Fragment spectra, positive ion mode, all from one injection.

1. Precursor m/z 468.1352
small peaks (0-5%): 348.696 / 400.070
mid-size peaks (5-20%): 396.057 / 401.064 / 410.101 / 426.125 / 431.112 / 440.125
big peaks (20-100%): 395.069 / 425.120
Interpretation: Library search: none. Formula: undetermined. Eluted at 5.3 min.

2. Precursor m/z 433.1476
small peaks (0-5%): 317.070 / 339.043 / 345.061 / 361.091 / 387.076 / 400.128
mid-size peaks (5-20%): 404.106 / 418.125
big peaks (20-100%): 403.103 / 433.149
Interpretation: C22H25O9+; most likely C22H24O9 as [M+H]+. No structure assigned. Class: Flavonoids. Estimated probability 0.90. Eluted at 5.5 min.
Peaks: m/z 345.061 C17H13O8+ (C5H12O lost) | m/z 361.091 C18H17O8+ (C4H8O lost) | m/z 403.103 C20H19O9+ (C2H6 lost) | m/z 433.149 C22H25O9+ (precursor)

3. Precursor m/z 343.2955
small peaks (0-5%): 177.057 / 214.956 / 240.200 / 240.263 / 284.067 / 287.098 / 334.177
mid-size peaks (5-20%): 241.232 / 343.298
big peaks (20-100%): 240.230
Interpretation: Ion formula probably C19H39N2O3+. Class: Carboxylic acids and derivatives. Estimated probability 0.60. Eluted at 5.2 min.
Peaks: m/z 240.230 C15H30NO+ | m/z 343.298 C19H39N2O3+ (precursor)

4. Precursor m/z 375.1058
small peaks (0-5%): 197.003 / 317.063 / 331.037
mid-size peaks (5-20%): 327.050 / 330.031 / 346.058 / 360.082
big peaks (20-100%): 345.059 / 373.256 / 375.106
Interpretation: The ion is C19H19O8+. A better scan would help confirm this. Estimated probability 0.94. Eluted at 5.3 min.
Peaks: m/z 317.063 C16H13O7+ (C3H6O lost) | m/z 327.050 C17H11O7+ (C2H8O lost) | m/z 345.059 C17H13O8+ (C2H6 lost) | m/z 375.106 C19H19O8+ (precursor)

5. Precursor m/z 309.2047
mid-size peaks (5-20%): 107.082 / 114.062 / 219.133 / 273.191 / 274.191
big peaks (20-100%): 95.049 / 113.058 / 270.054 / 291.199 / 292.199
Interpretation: Ion formula probably C18H29O4+. A better scan would help confirm this. Much of the strong signal is not assigned to this ion. Eluted at 5.4 min.

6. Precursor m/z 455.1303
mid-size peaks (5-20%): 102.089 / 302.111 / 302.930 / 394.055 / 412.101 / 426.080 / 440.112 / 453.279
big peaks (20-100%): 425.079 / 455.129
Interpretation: Ion formula probably C22H24NaO9+. Eluted at 5.5 min.

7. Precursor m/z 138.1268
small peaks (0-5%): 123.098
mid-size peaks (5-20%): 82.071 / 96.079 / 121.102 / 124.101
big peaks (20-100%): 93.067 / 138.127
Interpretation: Ion formula probably C9H16N+. Eluted at 5.1 min.

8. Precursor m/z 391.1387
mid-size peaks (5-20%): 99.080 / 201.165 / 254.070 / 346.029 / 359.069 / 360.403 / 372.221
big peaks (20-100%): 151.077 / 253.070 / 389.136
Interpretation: Ion formula probably C20H23O8+. A better scan would help confirm this. Estimated probability 0.86. Eluted at 5.1 min.
Peaks: m/z 99.080 C6H11O+ | m/z 253.070 C12H13O6+

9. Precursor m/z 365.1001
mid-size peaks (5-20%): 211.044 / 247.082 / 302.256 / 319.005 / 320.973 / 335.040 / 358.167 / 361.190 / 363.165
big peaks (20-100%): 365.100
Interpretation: Ion formula probably C19H18NaO6+. A better scan would help confirm this. Eluted at 5.3 min.

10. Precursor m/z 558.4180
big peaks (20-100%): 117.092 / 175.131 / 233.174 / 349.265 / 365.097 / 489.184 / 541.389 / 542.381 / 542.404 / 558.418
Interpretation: The ion is C27H60NO10+. A better scan would help confirm this. Eluted at 5.3 min.

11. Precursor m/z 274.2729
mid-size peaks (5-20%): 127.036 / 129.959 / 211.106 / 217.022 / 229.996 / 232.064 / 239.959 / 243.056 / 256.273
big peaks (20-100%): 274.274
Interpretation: Ion formula probably C16H36NO2+. A better scan would help confirm this. Eluted at 5.4 min.

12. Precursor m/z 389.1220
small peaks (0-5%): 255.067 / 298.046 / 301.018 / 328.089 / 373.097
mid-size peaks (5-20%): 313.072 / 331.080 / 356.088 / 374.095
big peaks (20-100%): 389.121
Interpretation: Tentatively Artemetin, COc1ccc(-c2oc3cc(OC)c(OC)c(O)c3c(=O)c2OC)cc1OC or a related isomer (C20H20O8, [M+H]+). Estimated probability 0.58. Eluted at 5.4 min.
Ranked candidates for C20H20O8 [M+H]+: Artemetin, COc1ccc(-c2oc3cc(OC)c(OC)c(O)c3c(=O)c2OC)cc1OC 0.13 | COc1cc(OC)cc(-c2oc3cc(OC)c(O)c(OC)c3c(=O)c2OC)c1 0.10 | COc1ccc(-c2oc3c(OC)c(OC)cc(OC)c3c(=O)c2O)cc1OC 0.04 | COc1cc(OC)cc(-c2oc3cc(OC)c(OC)c(O)c3c(=O)c2OC)c1 (in silico) 0.04 | not listed 0.69
Peaks: m/z 313.072 C17H13O6+ (C3H8O2 lost) | m/z 331.080 C17H15O7+ (C3H6O lost) | m/z 389.121 C20H21O8+ (precursor)

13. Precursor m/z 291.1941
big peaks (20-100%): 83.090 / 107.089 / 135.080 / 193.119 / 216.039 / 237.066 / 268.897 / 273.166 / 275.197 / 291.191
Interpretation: Ion formula probably C18H27O3+. A better scan would help confirm this. Much of the strong signal is not assigned to this ion. Eluted at 5.4 min.

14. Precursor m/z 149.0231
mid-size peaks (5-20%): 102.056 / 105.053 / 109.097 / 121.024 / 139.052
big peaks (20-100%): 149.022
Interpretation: Ion formula probably C8H5O3+. Eluted at 5.1 min.

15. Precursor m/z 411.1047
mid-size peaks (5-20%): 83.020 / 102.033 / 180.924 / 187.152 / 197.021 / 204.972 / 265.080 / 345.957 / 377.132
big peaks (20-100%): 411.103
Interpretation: Ion formula probably C20H20NaO8+. A better scan would help confirm this. Eluted at 5.4 min.

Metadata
Organism or sample type: Citrus sinensis
Mass spectrometer: maXis 4G
Extract: ethanol (100%)
Material: leaf
Data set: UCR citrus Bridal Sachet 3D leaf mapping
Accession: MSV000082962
